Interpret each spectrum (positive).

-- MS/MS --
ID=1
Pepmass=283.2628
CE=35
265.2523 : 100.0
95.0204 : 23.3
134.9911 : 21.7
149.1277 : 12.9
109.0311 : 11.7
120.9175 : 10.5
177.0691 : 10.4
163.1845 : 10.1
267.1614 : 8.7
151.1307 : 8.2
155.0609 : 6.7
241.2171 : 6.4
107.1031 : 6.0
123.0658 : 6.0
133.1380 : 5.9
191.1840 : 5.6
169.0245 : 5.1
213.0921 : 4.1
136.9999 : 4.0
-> A weak lead: FA 18:1, C18H34O2, [M+H]+. Much of the strong signal is not assigned to this ion. It comes off at 2201 s.

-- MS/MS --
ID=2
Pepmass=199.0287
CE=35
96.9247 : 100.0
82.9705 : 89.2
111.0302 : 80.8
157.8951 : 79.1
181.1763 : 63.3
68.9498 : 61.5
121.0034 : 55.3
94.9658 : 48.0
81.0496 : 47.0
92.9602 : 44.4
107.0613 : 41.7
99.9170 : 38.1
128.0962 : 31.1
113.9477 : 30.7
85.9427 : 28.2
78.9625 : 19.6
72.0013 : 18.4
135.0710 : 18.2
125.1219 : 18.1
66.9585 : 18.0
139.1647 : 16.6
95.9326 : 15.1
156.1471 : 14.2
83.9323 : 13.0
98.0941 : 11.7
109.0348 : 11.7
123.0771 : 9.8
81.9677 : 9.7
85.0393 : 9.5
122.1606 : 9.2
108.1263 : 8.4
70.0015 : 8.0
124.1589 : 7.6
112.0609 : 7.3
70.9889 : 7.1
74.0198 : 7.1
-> Not annotated. It comes off at 2155 s.

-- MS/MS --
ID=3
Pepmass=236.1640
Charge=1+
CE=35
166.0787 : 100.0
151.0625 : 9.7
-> Ion formula probably C14H22NO2+. A better scan would help confirm this. Much of the strong signal is not assigned to this ion. It comes off at 2154 s.

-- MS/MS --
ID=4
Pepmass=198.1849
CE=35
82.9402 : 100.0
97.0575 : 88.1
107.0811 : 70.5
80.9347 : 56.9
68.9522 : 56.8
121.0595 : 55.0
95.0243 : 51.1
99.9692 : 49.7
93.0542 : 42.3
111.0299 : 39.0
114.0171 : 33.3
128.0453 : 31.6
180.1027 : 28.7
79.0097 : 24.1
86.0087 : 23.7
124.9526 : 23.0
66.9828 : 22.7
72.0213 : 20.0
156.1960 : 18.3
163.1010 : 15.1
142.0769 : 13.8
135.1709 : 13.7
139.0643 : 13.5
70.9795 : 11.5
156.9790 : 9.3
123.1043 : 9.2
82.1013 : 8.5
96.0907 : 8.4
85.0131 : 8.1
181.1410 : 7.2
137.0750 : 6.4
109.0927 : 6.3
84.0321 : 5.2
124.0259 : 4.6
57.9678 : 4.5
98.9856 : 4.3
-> Ion formula probably C12H24NO+. Much of the strong signal is not assigned to this ion. The spectrum may be mixed. It comes off at 2207 s.

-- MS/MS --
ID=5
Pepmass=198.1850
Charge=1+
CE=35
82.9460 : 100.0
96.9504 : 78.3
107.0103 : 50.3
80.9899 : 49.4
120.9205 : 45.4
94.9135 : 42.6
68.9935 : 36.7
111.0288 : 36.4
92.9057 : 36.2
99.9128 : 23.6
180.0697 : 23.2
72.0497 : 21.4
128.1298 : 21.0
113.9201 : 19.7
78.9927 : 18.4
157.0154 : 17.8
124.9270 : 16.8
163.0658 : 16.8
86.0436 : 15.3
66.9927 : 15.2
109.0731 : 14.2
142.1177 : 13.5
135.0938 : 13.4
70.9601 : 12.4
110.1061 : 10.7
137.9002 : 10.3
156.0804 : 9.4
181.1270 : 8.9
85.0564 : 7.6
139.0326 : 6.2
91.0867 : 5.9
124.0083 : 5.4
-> Unassigned. It comes off at 2156 s.

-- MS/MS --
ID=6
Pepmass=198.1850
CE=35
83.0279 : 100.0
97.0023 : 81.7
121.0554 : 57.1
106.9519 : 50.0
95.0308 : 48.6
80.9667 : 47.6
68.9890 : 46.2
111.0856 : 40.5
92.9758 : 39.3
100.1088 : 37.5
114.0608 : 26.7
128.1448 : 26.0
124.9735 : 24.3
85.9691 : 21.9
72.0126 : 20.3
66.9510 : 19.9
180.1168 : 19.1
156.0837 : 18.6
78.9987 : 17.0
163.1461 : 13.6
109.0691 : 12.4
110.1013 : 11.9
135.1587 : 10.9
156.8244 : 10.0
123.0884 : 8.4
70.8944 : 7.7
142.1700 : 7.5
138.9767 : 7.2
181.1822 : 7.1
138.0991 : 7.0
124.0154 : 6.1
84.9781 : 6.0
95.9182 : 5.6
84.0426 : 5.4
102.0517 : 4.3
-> Ion formula probably C12H24NO+. Much of the strong signal is not assigned to this ion. It comes off at 2161 s.

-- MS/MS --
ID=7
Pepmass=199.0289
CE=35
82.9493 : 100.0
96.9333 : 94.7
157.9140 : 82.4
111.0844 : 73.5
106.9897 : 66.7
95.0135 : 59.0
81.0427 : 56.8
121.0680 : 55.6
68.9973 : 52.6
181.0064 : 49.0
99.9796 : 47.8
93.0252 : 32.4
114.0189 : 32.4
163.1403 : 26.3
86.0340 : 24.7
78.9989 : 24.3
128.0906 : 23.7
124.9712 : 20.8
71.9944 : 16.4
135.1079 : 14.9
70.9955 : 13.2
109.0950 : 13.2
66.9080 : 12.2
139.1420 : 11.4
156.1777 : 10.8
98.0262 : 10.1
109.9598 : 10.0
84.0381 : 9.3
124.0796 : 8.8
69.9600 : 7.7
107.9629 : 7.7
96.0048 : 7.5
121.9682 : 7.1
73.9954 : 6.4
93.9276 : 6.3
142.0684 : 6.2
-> No annotation. It comes off at 2212 s.

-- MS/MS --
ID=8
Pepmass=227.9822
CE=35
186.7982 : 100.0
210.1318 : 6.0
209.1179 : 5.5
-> Reads as inorganic or metal-containing ion. A better scan would help confirm this. It comes off at 2217 s.

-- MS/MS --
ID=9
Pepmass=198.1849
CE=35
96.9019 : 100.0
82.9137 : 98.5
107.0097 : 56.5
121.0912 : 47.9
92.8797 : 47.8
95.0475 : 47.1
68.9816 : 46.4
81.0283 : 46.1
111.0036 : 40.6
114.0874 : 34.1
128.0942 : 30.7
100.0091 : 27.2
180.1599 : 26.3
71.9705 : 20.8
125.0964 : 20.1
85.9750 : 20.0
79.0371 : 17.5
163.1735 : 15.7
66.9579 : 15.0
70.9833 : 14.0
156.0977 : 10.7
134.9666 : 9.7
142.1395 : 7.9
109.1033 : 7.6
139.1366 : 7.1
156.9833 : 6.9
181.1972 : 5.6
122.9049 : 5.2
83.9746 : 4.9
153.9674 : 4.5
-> Ion formula probably C12H24NO+. Much of the strong signal is not assigned to this ion. It comes off at 2181 s.

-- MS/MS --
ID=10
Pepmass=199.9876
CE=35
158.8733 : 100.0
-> Reads as inorganic or metal-containing ion. A better scan would help confirm this. The spectrum may be mixed. It comes off at 2152 s.

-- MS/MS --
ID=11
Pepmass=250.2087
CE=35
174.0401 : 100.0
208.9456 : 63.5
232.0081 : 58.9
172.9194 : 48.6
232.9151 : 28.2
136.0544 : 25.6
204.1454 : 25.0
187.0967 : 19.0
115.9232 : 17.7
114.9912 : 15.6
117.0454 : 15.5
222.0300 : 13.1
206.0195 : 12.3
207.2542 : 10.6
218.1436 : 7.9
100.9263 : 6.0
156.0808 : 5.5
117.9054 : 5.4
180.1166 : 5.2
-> Unknown. It comes off at 2153 s.

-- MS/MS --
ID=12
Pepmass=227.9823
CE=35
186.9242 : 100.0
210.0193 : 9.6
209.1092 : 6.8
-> Reads as inorganic or metal-containing ion. A better scan would help confirm this. It comes off at 2189 s.

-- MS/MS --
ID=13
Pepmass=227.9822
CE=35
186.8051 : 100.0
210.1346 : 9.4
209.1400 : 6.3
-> Reads as inorganic or metal-containing ion. A better scan would help confirm this. It comes off at 2193 s.

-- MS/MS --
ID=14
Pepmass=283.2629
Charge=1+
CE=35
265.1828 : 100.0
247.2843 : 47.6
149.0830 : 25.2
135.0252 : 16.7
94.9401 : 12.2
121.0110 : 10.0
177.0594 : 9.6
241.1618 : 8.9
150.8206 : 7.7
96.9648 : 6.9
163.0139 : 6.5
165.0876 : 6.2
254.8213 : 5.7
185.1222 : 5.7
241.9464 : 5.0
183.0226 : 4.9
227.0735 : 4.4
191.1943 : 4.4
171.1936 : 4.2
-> Ion formula probably C18H35O2+. A better scan would help confirm this. Much of the strong signal is not assigned to this ion. It comes off at 2198 s.

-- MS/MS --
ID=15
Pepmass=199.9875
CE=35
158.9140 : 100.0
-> Reads as inorganic or metal-containing ion. A better scan would help confirm this. The spectrum may be mixed. It comes off at 2172 s.

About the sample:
Instrument: LTQ-FT (Thermo Fisher Scientific)
Sample metadata: blank or medium control
Title: LC-MS analysis of parsley
